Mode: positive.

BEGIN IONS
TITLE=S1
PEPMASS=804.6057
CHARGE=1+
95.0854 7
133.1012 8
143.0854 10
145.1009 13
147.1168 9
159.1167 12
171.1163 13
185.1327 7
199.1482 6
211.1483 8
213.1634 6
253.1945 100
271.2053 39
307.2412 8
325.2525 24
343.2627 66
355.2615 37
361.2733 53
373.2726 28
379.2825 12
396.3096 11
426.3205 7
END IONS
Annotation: Fragments with one fitting formula: 171.1163 C13H15+, 159.1167 C12H15+, 147.1168 C11H15+, 145.1009 C11H13+, 143.0854 C11H11+, 133.1012 C10H13+, 95.0854 C7H11+. No formula scored well. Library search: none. Retention time: 369 s.

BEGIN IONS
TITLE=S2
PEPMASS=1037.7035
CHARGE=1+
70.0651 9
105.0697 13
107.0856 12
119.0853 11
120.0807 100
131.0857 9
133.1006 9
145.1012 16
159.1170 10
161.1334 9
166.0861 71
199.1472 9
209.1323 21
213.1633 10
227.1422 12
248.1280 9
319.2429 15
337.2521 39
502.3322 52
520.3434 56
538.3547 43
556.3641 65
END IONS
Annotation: Fragments with one fitting formula: 159.1170 C12H15+, 145.1012 C11H13+, 133.1006 C10H13+, 131.0857 C10H11+, 120.0807 C8H10N+, 119.0853 C9H11+, 107.0856 C8H11+, 105.0697 C8H9+, 70.0651 C4H8N+. Often a marker: 120.0807 (phenylalanine immonium); isomers are possible. No formula scored well. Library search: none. Retention time: 389 s.

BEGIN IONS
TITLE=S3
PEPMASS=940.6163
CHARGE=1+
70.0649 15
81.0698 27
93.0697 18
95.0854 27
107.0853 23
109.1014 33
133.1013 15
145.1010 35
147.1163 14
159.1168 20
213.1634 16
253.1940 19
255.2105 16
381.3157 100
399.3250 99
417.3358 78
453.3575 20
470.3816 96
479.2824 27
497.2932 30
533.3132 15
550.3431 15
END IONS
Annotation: Fragments with one fitting formula: 159.1168 C12H15+, 147.1163 C11H15+, 145.1010 C11H13+, 133.1013 C10H13+, 109.1014 C8H13+, 107.0853 C8H11+, 95.0854 C7H11+, 93.0697 C7H9+, 81.0698 C6H9+, 70.0649 C4H8N+. No formula scored well. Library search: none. Retention time: 380 s.

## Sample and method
Organism or sample type: Mus musculus
Mass spectrometer: Q Exactive
Sample metadata: extract: 70% methanol; genotype: Baat knockout; material: gallbladder
Project: BAAT knockout mouse metabolome
